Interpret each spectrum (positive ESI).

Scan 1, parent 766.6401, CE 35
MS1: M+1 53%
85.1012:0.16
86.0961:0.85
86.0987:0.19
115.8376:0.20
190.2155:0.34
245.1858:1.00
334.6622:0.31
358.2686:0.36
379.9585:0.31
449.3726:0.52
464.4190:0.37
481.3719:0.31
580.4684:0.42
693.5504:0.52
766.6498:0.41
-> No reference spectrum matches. Formula: undetermined. Fragments with one fitting formula: 86.0961 C5H12N+, 85.1012 C6H13+. RT = 254 s

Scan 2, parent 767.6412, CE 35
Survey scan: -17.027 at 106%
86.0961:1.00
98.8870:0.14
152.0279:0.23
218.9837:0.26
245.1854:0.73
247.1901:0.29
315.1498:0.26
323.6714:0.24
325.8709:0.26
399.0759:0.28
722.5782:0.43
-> Ion formula probably C45H88N2O5P+. RT = 258 s

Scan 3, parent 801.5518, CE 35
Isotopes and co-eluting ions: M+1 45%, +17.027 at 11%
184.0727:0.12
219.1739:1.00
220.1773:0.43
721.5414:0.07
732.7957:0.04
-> [M+NH4]+ of C48H69N3O6; a weak lead is Irganox 3114, CC(C)(C)c1cc(Cn2c(=O)n(Cc3cc(C(C)(C)C)c(O)c(C(C)(C)C)c3)c(=O)n(Cc3cc(C(C)(C)C)c(O)c(C(C)(C)C)c3)c2=O)cc(C(C)(C)C)c1O or something close to it. A better scan would help confirm this. RT = 260 s.
Peaks:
m/z 184.0727 C9H12O4+•
m/z 219.1739 C15H23O+
m/z 721.5414 C47H69N4O2+ loss of CH4O4
Ranked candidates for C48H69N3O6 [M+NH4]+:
28% Irganox 3114, CC(C)(C)c1cc(Cn2c(=O)n(Cc3cc(C(C)(C)C)c(O)c(C(C)(C)C)c3)c(=O)n(Cc3cc(C(C)(C)C)c(O)c(C(C)(C)C)c3)c2=O)cc(C(C)(C)C)c1O
72% none of these

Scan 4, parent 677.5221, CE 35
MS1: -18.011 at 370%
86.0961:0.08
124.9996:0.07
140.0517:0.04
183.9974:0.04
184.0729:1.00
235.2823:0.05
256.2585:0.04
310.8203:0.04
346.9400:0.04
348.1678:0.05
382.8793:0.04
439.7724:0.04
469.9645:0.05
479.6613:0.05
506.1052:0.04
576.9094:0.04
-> Ion formula probably C36H74N2O7P+. RT = 261 s.
Peaks:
m/z 86.0961 C5H12N+
m/z 124.9996 C2H6O4P+
m/z 184.0729 C5H15NO4P+

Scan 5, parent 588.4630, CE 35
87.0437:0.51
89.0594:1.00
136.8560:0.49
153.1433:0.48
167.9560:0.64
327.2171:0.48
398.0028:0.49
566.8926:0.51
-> Ion formula probably C36H62NO5+. A better scan would help confirm this. RT = 264 s

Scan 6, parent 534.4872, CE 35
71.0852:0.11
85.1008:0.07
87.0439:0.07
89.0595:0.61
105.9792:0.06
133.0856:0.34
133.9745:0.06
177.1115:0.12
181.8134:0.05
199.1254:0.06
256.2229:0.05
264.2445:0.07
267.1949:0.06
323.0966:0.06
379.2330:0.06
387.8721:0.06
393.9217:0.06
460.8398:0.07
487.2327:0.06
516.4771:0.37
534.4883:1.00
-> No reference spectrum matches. Formula: undetermined. Mass differences fit H2O to 516.4771. Fragments with one fitting formula: 89.0595 C4H9O2+, 87.0439 C4H7O2+, 85.1008 C6H13+, 71.0852 C5H11+. The spectrum may be mixed. RT = 266 s

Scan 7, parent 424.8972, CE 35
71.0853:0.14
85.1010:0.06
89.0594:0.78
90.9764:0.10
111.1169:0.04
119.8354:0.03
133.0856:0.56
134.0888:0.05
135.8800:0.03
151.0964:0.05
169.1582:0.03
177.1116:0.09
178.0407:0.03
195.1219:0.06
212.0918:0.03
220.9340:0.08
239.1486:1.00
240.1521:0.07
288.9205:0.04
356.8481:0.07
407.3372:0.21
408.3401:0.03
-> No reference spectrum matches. Formula: undetermined. Fragments with one fitting formula: 89.0594 C4H9O2+, 85.1010 C6H13+, 71.0853 C5H11+. The spectrum may be mixed. RT = 268 s

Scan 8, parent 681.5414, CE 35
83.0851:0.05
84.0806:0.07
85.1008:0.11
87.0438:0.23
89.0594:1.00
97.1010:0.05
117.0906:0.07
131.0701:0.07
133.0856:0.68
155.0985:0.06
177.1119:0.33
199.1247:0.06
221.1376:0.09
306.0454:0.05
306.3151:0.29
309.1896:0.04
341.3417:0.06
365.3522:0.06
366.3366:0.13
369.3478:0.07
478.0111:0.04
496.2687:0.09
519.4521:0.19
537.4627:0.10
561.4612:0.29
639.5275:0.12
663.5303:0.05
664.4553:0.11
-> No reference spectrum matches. Formula: undetermined. Fragments with one fitting formula: 131.0701 C6H11O3+, 117.0906 C6H13O2+, 89.0594 C4H9O2+, 87.0438 C4H7O2+, 85.1008 C6H13+, 84.0806 C5H10N+. The spectrum may be mixed. RT = 269 s

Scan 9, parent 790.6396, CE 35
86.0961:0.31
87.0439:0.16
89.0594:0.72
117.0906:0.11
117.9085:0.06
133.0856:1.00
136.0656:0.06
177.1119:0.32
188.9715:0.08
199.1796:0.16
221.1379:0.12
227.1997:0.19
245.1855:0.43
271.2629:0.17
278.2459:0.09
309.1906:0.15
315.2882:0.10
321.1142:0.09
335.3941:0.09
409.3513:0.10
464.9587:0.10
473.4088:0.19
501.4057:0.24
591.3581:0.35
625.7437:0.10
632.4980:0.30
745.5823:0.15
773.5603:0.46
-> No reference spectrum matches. Formula: undetermined. Fragments with one fitting formula: 117.0906 C6H13O2+, 89.0594 C4H9O2+, 87.0439 C4H7O2+, 86.0961 C5H12N+. The spectrum may be mixed. RT = 270 s

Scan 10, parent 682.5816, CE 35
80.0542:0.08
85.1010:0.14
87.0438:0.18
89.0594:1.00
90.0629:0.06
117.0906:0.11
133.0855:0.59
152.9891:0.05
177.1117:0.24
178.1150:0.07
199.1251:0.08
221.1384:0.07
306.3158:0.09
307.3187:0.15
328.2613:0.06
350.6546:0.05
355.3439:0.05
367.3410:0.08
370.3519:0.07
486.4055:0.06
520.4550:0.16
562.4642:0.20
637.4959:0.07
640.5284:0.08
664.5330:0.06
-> Likely formula C37H76O9 ([M+NH4]+, ion C37H80NO9+). Likely class: Organooxygen compounds. The spectrum may be mixed. RT = 270 s.
Peaks:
m/z 85.1010 C6H13+
m/z 87.0438 C4H7O2+
m/z 117.0906 C6H13O2+
m/z 328.2613 C22H34NO+
m/z 520.4550 C29H62NO6+
Ranked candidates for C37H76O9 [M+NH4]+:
6% CCCCCCCCCCCCCCCCCCOCC(C)OCC(C)OCC(C)OCCOCCOCCOCCOCCO (in silico)
4% CCCCCCCCCCCCCCCOCCOCCOCCOCCOCCOCCOCCOCCOCCCCCC
4% CCCCCCCCCCCCCCCCCCCCCOCCOCCOCCOCCOCCOCCOCCOCCO (in silico)
3% CCCCCCCCCCCCCCCCCCCOCC(C)OCC(C)OCCOCCOCCOCCOCCOCCO (in silico)
83% none of these

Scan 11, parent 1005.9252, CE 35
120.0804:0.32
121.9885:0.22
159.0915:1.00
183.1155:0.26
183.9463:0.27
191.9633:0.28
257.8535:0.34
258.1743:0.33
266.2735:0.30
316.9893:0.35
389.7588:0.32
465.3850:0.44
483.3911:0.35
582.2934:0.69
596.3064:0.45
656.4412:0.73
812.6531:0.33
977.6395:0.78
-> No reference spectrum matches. Formula: undetermined. Fragments with one fitting formula: 159.0915 C10H11N2+, 120.0804 C8H10N+. RT = 273 s

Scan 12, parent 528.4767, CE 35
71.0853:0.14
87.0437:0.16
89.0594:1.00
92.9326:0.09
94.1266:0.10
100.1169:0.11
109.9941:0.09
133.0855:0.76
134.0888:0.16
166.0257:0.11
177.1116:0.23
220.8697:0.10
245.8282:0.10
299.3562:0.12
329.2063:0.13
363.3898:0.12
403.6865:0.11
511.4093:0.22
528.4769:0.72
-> Ion formula probably C35H62NO2+. Another ion of the same compound would help confirm this. The spectrum may be mixed. RT = 275 s

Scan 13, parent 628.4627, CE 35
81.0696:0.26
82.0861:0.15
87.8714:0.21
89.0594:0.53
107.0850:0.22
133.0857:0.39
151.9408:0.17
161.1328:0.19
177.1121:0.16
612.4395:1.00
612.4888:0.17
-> Ion formula probably C31H66NO11+. The call may need more than this one scan. The spectrum may be mixed. RT = 280 s.
Peaks:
m/z 81.0696 C6H9+
m/z 89.0594 C4H9O2+
m/z 107.0850 C8H11+
m/z 161.1328 C12H17+
m/z 177.1121 C8H17O4+
Ranked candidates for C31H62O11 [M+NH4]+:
32% CCCCCCCCCCCCCOCCOCCOCCOCCOCCOCCOCCOCCOCC(=O)O
68% none of these

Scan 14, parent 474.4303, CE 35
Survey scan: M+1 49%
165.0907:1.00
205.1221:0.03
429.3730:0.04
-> Ion formula probably C31H56NO2+. RT = 283 s.
Peaks:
m/z 165.0907 C10H13O2+

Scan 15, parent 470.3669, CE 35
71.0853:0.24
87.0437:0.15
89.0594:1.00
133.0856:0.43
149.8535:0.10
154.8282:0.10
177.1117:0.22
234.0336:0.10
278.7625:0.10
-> Ion formula probably C23H52NO8+. The spectrum may be mixed. RT = 284 s.
Peaks:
m/z 71.0853 C5H11+
m/z 87.0437 C4H7O2+
m/z 89.0594 C4H9O2+
m/z 177.1117 C8H17O4+
Ranked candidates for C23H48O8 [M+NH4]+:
29% CCCCCCCCCOCCOCCOCCOCCOCCOCCOCCO
71% none of these

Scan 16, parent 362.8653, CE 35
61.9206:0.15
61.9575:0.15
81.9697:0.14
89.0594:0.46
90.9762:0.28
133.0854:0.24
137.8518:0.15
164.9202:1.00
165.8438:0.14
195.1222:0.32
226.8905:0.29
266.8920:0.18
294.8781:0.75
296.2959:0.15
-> Reads as inorganic or metal-containing ion. The spectrum may be mixed. RT = 284 s

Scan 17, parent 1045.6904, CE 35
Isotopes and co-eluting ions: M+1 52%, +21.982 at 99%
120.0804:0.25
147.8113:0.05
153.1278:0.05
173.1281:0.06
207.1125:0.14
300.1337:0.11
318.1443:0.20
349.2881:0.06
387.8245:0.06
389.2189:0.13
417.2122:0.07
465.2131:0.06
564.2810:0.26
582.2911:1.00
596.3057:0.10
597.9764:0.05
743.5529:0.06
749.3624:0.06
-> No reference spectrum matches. Formula: undetermined. Fragments with one fitting formula: 173.1281 C8H17N2O2+, 120.0804 C8H10N+. RT = 286 s

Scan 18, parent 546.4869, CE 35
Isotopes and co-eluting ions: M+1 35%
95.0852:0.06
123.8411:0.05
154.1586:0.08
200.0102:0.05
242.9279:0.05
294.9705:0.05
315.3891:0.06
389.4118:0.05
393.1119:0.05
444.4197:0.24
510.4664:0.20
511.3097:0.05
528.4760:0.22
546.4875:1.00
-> Ion formula probably C35H64NO3+. RT = 289 s.
Peaks:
m/z 95.0852 C7H11+
m/z 154.1586 C10H20N+
m/z 389.4118 C28H53+
m/z 444.4197 C30H54NO+
m/z 510.4664 C35H60NO+ loss of 2 H2O
m/z 528.4760 C35H62NO2+ loss of H2O
m/z 546.4875 C35H64NO3+ (precursor)

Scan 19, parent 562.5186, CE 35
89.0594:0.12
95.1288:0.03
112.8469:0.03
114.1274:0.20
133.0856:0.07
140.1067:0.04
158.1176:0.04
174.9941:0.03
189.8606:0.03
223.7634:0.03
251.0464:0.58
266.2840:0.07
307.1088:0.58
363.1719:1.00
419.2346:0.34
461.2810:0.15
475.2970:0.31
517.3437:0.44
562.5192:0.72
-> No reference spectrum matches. Formula: undetermined. Fragments with one fitting formula: 114.1274 C7H16N+, 89.0594 C4H9O2+. The spectrum may be mixed. RT = 291 s

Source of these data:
Species: Homo sapiens
Instrument: Obitrap ID-X Tribrid
Run details: material: tibial bone; method: reversed-phase C18, positive ESI, lipidomics; time: 219 days post-mortem; clinical group: deceased body donor; decomposition stage: Skeletonised
Title: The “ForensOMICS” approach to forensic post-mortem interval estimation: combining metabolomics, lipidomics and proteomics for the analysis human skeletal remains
